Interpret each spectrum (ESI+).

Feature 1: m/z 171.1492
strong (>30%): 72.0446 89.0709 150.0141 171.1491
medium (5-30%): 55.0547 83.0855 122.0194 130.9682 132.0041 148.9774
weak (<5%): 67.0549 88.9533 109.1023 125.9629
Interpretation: Tentatively 3-Cyclohexyl-1,1-dimethylurea, CN(C)C(=O)NC1CCCCC1 (C9H18N2O, [M+H]+). Estimated probability 0.62. Observed at 3.5 min.
Assigned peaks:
55.0547 = C4H7+
67.0549 = C5H7+
72.0446 = C3H6NO+ (loss of C6H13N)
83.0855 = C6H11+ (loss of C3H8N2O)
89.0709 = C3H9N2O+ (loss of C6H10)
109.1023 = C8H13+ (loss of CH6N2O)
171.1491 = C9H19N2O+ (precursor)
Structure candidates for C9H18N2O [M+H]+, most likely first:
3-Cyclohexyl-1,1-dimethylurea, CN(C)C(=O)NC1CCCCC1, p=0.62
other, p=0.38

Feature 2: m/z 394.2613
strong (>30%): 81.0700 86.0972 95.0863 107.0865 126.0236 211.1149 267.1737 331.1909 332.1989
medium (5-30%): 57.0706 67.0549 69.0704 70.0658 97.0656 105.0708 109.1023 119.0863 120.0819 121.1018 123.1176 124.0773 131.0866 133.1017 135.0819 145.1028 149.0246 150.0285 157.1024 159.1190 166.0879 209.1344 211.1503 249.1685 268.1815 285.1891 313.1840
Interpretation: Tentative composition C22H36NO5+. Estimated probability 0.88. Observed at 3.5 min.
Assigned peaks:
57.0706 = C4H9+
67.0549 = C5H7+
69.0704 = C5H9+
81.0700 = C6H9+
95.0863 = C7H11+
97.0656 = C6H9O+
105.0708 = C8H9+
107.0865 = C8H11+
109.1023 = C8H13+
119.0863 = C9H11+
121.1018 = C9H13+
123.1176 = C9H15+
131.0866 = C10H11+
133.1017 = C10H13+
249.1685 = C12H25O5+
267.1737 = C19H23O+
268.1815 = C19H24O+•
331.1909 = C20H27O4+ (loss of C2H9NO)
332.1989 = C20H28O4+•

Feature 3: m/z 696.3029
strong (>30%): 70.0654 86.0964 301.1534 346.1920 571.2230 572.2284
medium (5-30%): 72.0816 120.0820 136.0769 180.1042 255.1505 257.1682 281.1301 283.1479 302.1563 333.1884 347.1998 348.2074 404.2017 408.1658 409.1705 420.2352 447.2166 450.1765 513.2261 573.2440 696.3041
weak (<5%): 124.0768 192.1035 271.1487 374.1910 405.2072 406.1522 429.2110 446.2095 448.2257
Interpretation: C35H46N5O8S+; most likely C35H45N5O8S as [M+H]+. No structure assigned. Estimated probability 0.79. Observed at 3.5 min.
Assigned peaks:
70.0654 = C4H8N+
72.0816 = C4H10N+
86.0964 = C5H12N+
124.0768 = C7H10NO+
255.1505 = C16H19N2O+
257.1682 = C13H25N2OS+
573.2440 = C33H37N2O5S+
696.3041 = C35H46N5O8S+ (precursor)

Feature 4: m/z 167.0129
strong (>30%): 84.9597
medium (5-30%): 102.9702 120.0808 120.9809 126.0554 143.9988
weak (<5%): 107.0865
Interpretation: Reads as inorganic or metal-containing ion. Estimated probability 0.80. Observed at 3.5 min.

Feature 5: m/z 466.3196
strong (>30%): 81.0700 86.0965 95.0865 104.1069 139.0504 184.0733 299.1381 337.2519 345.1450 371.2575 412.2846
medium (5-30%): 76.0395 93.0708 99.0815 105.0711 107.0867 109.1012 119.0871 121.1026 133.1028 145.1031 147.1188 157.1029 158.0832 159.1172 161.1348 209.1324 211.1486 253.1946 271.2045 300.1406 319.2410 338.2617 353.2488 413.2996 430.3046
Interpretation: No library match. No confident formula. Low-mass fragments fit 159.1172 C12H15+, 109.1012 C8H13+, 104.1069 C5H14NO+, 99.0815 C6H11O+, 95.0865 C7H11+, 93.0708 C7H9+, 86.0965 C5H12N+, 81.0700 C6H9+, 76.0395 C2H6NO2+. Commonly read as 104.1069 (choline), though other structures fit. Observed at 3.5 min.

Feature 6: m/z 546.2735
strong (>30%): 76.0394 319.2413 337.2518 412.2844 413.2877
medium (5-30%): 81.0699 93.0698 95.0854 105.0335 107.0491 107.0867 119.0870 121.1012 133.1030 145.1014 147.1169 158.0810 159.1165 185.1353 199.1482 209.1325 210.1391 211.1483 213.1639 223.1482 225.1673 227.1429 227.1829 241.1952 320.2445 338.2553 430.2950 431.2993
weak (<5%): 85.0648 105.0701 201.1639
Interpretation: Tentatively CC(CCC(=O)NCC(=O)O)C1CCC2C3C(O)CC4CC(OS(=O)(=O)O)CCC4(C)C3CC(O)C12C or a related isomer (C26H43NO9S, [M+H]+). Estimated probability 0.52. Observed at 3.5 min.
Assigned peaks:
76.0394 = C2H6NO2+
81.0699 = C6H9+
85.0648 = C5H9O+
93.0698 = C7H9+
95.0854 = C7H11+
105.0335 = C7H5O+
105.0701 = C8H9+
107.0491 = C7H7O+
121.1012 = C9H13+
145.1014 = C11H13+
147.1169 = C11H15+
158.0810 = C7H12NO3+
159.1165 = C12H15+
185.1353 = C11H21S+
199.1482 = C15H19+
201.1639 = C15H21+
209.1325 = C16H17+
211.1483 = C16H19+
213.1639 = C16H21+
223.1482 = C17H19+
225.1673 = C14H25S+
227.1429 = C16H19O+
227.1829 = C14H27S+
241.1952 = C18H25+
319.2413 = C24H31+
337.2518 = C24H33O+
412.2844 = C23H40O6+•
Structure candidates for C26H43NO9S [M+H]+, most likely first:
CC(CCC(=O)NCC(=O)O)C1CCC2C3C(O)CC4CC(OS(=O)(=O)O)CCC4(C)C3CC(O)C12C, p=0.20
CC(CCC(=O)NCC(=O)O)C1CCC2C3C(OS(=O)(=O)O)CC4CC(O)CCC4(C)C3CC(O)C12C, p=0.06
other, p=0.74

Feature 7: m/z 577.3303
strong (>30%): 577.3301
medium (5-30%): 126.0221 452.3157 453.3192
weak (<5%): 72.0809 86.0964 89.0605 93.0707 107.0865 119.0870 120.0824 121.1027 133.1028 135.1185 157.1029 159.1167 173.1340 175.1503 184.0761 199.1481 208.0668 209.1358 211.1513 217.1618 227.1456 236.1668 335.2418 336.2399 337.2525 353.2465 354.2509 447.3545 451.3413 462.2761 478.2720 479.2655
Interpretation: Tentative composition C31H49N2O6S+. Estimated probability 0.76. Observed at 3.5 min.
Assigned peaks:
72.0809 = C4H10N+
86.0964 = C5H12N+
93.0707 = C7H9+
107.0865 = C8H11+
126.0221 = C2H8NO3S+
159.1167 = C12H15+
175.1503 = C10H23S+
184.0761 = C12H10NO+
199.1481 = C15H19+
208.0668 = C10H12N2OS+•
209.1358 = C13H21S+
211.1513 = C13H23S+
217.1618 = C12H25OS+
227.1456 = C13H23OS+
236.1668 = C11H26NO2S+
336.2399 = C16H34NO6+
354.2509 = C19H34N2O4+•
451.3413 = C27H47O5+
452.3157 = C29H42NO3+
577.3301 = C31H49N2O6S+ (precursor)

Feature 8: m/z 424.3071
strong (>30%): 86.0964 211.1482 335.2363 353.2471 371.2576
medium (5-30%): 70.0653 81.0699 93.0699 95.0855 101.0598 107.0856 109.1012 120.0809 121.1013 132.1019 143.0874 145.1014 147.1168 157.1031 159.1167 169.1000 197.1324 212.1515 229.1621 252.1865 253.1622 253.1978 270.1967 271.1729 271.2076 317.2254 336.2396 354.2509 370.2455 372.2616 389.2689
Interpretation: The ion is C24H42NO5+. A better scan would help confirm this. Estimated probability 0.92. Observed at 3.5 min.
Assigned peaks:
81.0699 = C6H9+
93.0699 = C7H9+
95.0855 = C7H11+
101.0598 = C5H9O2+
107.0856 = C8H11+
109.1012 = C8H13+
121.1013 = C9H13+
145.1014 = C11H13+
147.1168 = C11H15+
159.1167 = C12H15+
169.1000 = C13H13+
197.1324 = C15H17+
211.1482 = C16H19+
335.2363 = C24H31O+ (loss of H11NO4)
353.2471 = C24H33O2+ (loss of H9NO3)
371.2576 = C24H35O3+ (loss of 2 H2O + NH3)
389.2689 = C24H37O4+ (loss of H2O + NH3)

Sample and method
Source: Mus musculus
MS platform: Q-Exactive
Preparation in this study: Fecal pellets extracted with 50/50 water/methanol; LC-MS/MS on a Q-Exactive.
Extract: 50/50 water/methanol
Setting: In chamber
Genotype: LDLR knockout
Time: collection 8
Treatment: intermittent hypoxia (IHH)
Medium: high-fat diet
Latitude and longitude as deposited: 32.84 N, 117.26 W
Cage: 10
Dose: 4 weeks
Material: feces
Study: Mouse Fecal Metabolites
